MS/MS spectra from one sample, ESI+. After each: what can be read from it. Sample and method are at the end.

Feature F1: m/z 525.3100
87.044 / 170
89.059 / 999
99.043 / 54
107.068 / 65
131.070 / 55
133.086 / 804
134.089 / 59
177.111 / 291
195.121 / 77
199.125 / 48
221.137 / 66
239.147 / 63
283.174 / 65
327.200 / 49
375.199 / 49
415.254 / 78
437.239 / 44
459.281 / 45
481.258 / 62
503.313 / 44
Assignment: Small ions: 133.086 C6H13O3+, 131.070 C6H11O3+, 89.059 C4H9O2+, 87.044 C4H7O2+. Commonly read as 133.086 (polyethylene glycol unit), 89.059 (polyethylene glycol unit), though other structures fit. Formula: undetermined. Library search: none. RT 3.6 min.

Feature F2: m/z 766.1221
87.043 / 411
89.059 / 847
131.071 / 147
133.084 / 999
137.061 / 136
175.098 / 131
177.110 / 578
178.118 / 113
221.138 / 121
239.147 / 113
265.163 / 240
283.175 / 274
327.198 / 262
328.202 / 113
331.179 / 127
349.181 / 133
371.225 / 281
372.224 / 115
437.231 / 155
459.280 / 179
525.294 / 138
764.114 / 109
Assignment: Small ions: 89.059 C4H9O2+, 87.043 C4H7O2+. Commonly read as 89.059 (polyethylene glycol unit), though other structures fit. Formula: undetermined. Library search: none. RT 3.7 min.

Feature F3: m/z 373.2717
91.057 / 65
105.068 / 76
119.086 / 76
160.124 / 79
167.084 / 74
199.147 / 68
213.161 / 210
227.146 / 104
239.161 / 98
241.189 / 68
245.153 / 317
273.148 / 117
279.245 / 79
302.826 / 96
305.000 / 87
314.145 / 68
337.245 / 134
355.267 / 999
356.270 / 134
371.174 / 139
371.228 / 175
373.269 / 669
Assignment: Small ions: 119.086 C9H11+. Formula: undetermined. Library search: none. RT 10.0 min.

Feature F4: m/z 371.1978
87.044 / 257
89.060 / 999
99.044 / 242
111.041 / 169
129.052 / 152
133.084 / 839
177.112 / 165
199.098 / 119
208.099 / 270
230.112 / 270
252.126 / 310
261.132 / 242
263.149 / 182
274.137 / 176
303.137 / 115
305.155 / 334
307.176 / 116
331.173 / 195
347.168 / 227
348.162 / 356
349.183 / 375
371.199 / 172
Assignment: Small ions: 89.060 C4H9O2+, 87.044 C4H7O2+. Commonly read as 89.060 (polyethylene glycol unit), though other structures fit. Formula: undetermined. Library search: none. RT 3.1 min.

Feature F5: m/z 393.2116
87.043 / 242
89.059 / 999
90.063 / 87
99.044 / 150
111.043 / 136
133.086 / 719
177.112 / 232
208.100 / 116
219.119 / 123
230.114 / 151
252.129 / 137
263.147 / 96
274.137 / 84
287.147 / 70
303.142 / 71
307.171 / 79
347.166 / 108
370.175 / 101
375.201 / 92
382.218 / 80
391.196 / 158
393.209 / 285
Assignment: Small ions: 133.086 C6H13O3+, 99.044 C5H7O2+, 89.059 C4H9O2+, 87.043 C4H7O2+. Commonly read as 133.086 (polyethylene glycol unit), 89.059 (polyethylene glycol unit), though other structures fit. Ranked ion formulas (unconfirmed): C19H29N4O5+ (68% of fragment height). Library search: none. RT 3.2 min.

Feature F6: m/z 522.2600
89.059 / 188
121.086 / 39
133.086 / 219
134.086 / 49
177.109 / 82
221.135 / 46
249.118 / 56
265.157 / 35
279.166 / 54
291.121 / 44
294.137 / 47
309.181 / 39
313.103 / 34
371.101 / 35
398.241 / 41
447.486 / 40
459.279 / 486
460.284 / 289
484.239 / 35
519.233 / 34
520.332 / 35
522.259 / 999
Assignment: Small ions: 133.086 C6H13O3+, 121.086 C5H13O3+, 89.059 C4H9O2+. Commonly read as 133.086 (polyethylene glycol unit), 89.059 (polyethylene glycol unit), though other structures fit. Formula: undetermined. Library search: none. RT 2.7 min.

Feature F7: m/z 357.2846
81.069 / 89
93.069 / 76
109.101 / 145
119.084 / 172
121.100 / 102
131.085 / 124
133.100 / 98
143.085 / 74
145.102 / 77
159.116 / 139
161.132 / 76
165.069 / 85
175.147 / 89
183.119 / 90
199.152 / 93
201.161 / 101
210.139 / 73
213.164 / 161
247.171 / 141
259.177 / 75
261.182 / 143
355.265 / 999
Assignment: Small ions: 143.085 C11H11+, 133.100 C10H13+, 131.085 C10H11+, 121.100 C9H13+, 109.101 C8H13+, 93.069 C7H9+, 81.069 C6H9+. Formula: undetermined. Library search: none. RT 9.5 min.

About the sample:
Sample origin: Homo sapiens
Instrument: maXis impact HD
Preparation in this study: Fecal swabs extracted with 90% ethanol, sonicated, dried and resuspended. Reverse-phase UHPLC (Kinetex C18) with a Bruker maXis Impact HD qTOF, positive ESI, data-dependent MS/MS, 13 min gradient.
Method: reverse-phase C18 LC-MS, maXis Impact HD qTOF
Material: stool (fecal swab)
Extract: 90% ethanol-water
Project: American Gut Phase 1 - Metabolomics
